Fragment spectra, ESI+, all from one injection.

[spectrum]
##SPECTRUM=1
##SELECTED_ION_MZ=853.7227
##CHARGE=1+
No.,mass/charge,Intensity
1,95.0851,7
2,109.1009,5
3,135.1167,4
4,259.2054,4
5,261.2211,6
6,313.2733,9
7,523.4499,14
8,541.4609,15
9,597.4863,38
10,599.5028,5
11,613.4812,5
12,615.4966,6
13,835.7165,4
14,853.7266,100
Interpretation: Best ion formula, uncertain: C55H97O6+. Confidence 0.69. Retention 26.7 min.
Assigned peaks: 95.0851 = C7H11+; 109.1009 = C8H13+; 135.1167 = C10H15+; 259.2054 = C18H27O+; 261.2211 = C18H29O+; 313.2733 = C19H37O3+; 523.4499 = C36H59O2+; 541.4609 = C36H61O3+; 597.4863 = C39H65O4+; 599.5028 = C39H67O4+; 613.4812 = C39H65O5+; 615.4966 = C39H67O5+; 835.7165 = C55H95O5+ (loss of H2O); 853.7266 = precursor

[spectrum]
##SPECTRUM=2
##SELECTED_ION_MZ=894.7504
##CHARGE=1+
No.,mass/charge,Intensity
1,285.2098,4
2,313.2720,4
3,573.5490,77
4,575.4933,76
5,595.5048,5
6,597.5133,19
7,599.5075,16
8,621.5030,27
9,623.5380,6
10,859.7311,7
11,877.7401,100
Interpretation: Best ion formula, uncertain: C57H100NO6+. This scan alone may not settle the call. Retention 26.6 min.

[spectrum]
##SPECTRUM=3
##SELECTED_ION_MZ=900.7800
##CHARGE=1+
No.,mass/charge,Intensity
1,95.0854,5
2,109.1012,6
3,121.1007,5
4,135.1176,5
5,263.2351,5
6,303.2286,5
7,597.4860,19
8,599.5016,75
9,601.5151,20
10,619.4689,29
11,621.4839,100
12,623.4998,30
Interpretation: Fragments with one fitting formula: 121.1007 C9H13+, 109.1012 C8H13+, 95.0854 C7H11+. Retention 26.7 min.

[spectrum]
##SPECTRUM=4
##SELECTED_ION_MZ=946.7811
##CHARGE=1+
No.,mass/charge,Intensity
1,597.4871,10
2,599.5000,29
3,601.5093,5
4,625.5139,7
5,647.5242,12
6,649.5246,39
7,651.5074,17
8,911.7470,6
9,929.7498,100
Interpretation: Composition C61H104NO6+; not identified further. Retention 26.6 min.

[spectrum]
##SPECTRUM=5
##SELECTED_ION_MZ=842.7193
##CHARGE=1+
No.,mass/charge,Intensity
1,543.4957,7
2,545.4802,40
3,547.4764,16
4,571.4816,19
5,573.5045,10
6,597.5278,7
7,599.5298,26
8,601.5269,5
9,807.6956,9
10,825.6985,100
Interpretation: Best ion formula, uncertain: C53H96NO6+. Retention 26.1 min.

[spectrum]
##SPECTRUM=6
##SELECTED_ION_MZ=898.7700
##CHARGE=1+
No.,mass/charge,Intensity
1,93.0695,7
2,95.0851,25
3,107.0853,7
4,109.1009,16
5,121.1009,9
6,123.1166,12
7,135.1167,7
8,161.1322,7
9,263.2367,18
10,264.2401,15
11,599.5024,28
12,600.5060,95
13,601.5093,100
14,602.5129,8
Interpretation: Composition C57H102NO6+; not identified further. The selected precursor is its M+2 isotope peak. Retention 26.6 min.

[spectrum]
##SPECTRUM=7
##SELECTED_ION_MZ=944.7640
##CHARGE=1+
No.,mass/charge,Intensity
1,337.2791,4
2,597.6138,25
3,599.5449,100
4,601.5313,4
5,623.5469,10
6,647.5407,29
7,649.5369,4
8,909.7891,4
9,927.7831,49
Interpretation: Best ion formula, uncertain: C61H102NO6+. Confidence 0.87. Retention 26.3 min.
Assigned peaks: 601.5313 = C43H69O+; 649.5369 = C40H73O6+

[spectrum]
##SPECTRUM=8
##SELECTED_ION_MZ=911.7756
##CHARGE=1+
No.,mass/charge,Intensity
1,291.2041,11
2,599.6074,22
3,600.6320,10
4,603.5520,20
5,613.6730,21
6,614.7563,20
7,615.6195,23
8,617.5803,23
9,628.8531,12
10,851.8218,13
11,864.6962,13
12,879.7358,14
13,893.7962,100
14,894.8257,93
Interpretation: Best ion formula, uncertain: C57H103N2O6+. This ion alone may not settle the call. Retention 26.6 min.

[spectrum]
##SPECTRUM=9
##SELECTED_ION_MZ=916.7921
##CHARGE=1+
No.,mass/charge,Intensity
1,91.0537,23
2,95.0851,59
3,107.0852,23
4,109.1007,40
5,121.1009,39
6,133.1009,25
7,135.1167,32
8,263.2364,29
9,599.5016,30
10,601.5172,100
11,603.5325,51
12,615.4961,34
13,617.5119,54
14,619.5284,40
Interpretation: Best ion formula, uncertain: C57H106NO7+. Retention 26.0 min.
Assigned peaks: 91.0537 = C7H7+; 95.0851 = C7H11+; 107.0852 = C8H11+; 109.1007 = C8H13+; 121.1009 = C9H13+; 133.1009 = C10H13+; 135.1167 = C10H15+; 263.2364 = C18H31O+; 599.5016 = C39H67O4+; 601.5172 = C39H69O4+; 603.5325 = C39H71O4+; 615.4961 = C39H67O5+; 617.5119 = C39H69O5+; 619.5284 = C39H71O5+

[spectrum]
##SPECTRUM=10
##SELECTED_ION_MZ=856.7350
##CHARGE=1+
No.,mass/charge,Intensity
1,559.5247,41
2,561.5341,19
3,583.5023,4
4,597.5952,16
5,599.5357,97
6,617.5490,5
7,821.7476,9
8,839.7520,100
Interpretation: Best ion formula, uncertain: C54H98NO6+. Retention 26.5 min.

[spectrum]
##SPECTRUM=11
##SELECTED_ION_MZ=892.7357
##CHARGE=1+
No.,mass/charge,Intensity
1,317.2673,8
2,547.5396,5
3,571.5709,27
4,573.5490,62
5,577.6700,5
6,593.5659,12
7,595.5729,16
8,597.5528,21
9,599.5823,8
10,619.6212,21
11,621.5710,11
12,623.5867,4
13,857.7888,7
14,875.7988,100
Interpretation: Best ion formula, uncertain: C57H98NO6+. This scan alone may not settle the call. Retention 26.1 min.

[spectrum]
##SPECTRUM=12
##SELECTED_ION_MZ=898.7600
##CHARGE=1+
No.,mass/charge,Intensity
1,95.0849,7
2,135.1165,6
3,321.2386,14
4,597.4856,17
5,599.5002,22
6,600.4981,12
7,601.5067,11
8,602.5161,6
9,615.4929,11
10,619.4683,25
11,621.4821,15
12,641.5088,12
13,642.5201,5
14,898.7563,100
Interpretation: Fragments with one fitting formula: 135.1165 C10H15+, 95.0849 C7H11+. Retention 26.4 min.

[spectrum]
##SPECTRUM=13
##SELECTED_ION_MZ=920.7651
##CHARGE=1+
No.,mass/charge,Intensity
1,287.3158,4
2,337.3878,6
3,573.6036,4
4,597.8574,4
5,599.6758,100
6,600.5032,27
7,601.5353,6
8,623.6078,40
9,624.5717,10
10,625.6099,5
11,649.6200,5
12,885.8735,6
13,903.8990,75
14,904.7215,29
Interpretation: Best ion formula, uncertain: C59H102NO6+. Retention 26.5 min.

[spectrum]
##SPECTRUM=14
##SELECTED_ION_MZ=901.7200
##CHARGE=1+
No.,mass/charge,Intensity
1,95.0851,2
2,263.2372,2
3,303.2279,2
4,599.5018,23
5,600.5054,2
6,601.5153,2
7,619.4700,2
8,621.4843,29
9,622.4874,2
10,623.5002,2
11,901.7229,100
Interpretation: Best ion formula, uncertain: C57H98NaO6+. Retention 26.7 min.
Assigned peaks: 95.0851 = C7H11+; 263.2372 = C18H31O+; 303.2279 = C18H32NaO2+; 599.5018 = C39H67O4+; 601.5153 = C37H70NaO4+; 901.7229 = precursor

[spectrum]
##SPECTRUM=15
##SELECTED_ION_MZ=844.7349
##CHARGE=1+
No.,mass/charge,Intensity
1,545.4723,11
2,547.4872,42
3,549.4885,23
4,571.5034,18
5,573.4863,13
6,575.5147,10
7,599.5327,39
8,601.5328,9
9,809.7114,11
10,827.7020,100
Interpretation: Composition C53H98NO6+; not identified further. Retention 26.7 min.

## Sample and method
Species: Homo sapiens
Acquired on: LTQ Velos ETD
Material: blood plasma
Method: LC-MS/MS lipidomics, positive mode
Clinical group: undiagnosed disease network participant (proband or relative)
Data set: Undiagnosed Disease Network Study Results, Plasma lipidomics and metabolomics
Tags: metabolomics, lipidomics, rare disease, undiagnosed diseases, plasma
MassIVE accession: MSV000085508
